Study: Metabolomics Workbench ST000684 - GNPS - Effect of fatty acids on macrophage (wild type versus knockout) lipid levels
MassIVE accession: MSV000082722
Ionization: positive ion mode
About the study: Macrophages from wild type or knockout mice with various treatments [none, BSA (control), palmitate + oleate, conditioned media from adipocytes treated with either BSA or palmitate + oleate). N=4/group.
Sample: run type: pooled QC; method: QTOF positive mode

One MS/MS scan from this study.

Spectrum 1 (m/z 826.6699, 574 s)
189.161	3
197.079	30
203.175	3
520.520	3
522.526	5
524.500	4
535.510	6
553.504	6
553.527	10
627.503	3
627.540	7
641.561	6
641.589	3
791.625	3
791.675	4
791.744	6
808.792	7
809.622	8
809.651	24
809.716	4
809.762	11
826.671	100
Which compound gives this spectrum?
No annotation.
